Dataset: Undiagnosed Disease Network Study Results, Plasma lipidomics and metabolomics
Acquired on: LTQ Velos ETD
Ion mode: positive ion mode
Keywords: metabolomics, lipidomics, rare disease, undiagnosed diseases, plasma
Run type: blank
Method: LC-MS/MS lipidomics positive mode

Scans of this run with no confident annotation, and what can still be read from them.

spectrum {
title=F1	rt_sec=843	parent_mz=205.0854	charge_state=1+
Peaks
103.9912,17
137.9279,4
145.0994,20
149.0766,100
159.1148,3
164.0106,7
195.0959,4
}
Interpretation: Ion formula probably C12H13O3+. A better scan would help confirm this. Much of the strong signal is not assigned to this ion.

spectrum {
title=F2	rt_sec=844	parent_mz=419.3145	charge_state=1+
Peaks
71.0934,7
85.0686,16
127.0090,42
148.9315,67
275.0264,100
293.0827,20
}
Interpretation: Ion formula probably C26H43O4+. A better scan would help confirm this. Much of the strong signal is not assigned to this ion.

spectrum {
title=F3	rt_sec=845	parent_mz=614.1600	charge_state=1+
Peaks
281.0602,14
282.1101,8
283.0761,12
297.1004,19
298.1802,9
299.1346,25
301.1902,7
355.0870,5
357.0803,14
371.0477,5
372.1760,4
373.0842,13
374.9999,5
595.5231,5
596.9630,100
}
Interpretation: Reads as siloxane background ion. A better scan would help confirm this. Confidence 0.93.

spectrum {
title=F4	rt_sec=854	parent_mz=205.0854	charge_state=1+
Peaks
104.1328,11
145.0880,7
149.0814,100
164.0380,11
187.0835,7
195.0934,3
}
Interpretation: Ion formula probably C12H13O3+. A better scan would help confirm this. Much of the strong signal is not assigned to this ion.

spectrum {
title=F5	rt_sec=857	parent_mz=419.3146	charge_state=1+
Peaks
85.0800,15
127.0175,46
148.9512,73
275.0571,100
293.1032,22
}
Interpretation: Ion formula probably C26H43O4+. A better scan would help confirm this. Much of the strong signal is not assigned to this ion.

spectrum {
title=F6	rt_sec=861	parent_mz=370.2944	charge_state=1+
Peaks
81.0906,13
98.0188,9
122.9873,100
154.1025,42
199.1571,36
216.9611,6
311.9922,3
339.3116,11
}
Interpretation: Ion formula probably C21H40NO4+. A better scan would help confirm this. Much of the strong signal is not assigned to this ion.

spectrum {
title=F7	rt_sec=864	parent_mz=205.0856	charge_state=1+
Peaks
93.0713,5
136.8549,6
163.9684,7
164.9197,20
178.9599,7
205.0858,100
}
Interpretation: Reads as inorganic or metal-containing ion. A better scan would help confirm this. Confidence 0.72.

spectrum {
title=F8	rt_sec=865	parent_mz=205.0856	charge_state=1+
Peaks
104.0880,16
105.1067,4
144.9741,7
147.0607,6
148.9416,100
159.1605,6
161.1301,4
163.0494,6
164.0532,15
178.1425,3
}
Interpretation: Ion formula probably C12H13O3+. A better scan would help confirm this. Much of the strong signal is not assigned to this ion.

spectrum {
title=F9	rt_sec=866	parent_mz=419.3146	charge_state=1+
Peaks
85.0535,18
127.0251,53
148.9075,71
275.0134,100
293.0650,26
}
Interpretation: The ion is C26H43O4+. A better scan would help confirm this. Much of the strong signal is not assigned to this ion.

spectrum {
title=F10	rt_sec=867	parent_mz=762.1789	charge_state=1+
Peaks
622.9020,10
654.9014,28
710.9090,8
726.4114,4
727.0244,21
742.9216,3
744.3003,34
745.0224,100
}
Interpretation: Reads as siloxane background ion. A better scan would help confirm this. Confidence 0.93.

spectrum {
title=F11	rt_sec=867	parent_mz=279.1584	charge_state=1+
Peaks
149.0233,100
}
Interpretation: C16H23O4+; most likely C16H22O4 as [M+H]+. No structure assigned. Likely class: Benzene and substituted derivatives. Confidence 0.95.
Structure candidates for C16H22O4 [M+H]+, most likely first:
  Dibutyl phthalate, CCCCOC(=O)c1ccccc1C(=O)OCCCC, p=30%
  Diisobutyl phthalate, CC(C)COC(=O)c1ccccc1C(=O)OCC(C)C, p=11%
  MEHP, CCCCC(CC)COC(=O)c1ccccc1C(=O)O, p=8%
  Octyl hydrogen phthalate, CCCCCCCCOC(=O)c1ccccc1C(=O)O, p=5%
  not listed, p=46%

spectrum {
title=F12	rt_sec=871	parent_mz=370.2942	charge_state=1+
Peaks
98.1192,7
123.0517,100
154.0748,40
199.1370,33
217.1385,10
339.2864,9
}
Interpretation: Ion formula probably C21H40NO4+. A better scan would help confirm this. Confidence 0.78.

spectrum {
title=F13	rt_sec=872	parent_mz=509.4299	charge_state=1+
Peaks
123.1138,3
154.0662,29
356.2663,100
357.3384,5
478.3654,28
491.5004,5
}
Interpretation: Tentative formulas, best first: C30H57N2O4+ 0.37.

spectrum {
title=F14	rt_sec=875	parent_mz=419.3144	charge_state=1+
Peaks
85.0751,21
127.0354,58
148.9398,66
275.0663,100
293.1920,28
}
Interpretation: The ion is C26H43O4+. A better scan would help confirm this. Much of the strong signal is not assigned to this ion.

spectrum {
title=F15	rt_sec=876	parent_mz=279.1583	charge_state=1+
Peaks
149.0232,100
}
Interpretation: C16H23O4+; most likely C16H22O4 as [M+H]+. No structure assigned. Likely class: Benzene and substituted derivatives. Confidence 0.82.
Structure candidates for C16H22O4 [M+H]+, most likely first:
  Octyl hydrogen phthalate, CCCCCCCCOC(=O)c1ccccc1C(=O)O, p=25%
  Diisobutyl phthalate, CC(C)COC(=O)c1ccccc1C(=O)OCC(C)C, p=6%
  Dibutyl phthalate, CCCCOC(=O)c1ccccc1C(=O)OCCCC, p=6%
  not listed, p=63%

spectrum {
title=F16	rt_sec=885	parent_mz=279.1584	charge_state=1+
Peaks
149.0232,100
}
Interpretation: C16H23O4+; most likely C16H22O4 as [M+H]+. No structure assigned. Likely class: Benzene and substituted derivatives. Confidence 0.81.
Structure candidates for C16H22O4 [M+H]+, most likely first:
  Dibutyl phthalate, CCCCOC(=O)c1ccccc1C(=O)OCCCC, p=26%
  Diisobutyl phthalate, CC(C)COC(=O)c1ccccc1C(=O)OCC(C)C, p=7%
  Octyl hydrogen phthalate, CCCCCCCCOC(=O)c1ccccc1C(=O)O, p=7%
  not listed, p=60%

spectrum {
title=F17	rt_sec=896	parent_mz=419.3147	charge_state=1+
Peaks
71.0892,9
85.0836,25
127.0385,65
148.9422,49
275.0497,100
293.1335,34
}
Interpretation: The ion is C26H43O4+. A better scan would help confirm this. Much of the strong signal is not assigned to this ion.

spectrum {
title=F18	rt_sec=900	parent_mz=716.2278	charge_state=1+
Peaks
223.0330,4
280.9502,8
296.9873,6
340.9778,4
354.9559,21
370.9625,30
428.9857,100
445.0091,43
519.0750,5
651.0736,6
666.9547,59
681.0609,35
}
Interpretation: Reads as siloxane background ion. A better scan would help confirm this. Confidence 0.93.

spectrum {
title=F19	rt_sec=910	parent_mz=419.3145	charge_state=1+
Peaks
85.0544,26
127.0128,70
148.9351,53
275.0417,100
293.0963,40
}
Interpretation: Ion formula probably C26H43O4+. A better scan would help confirm this. Much of the strong signal is not assigned to this ion.
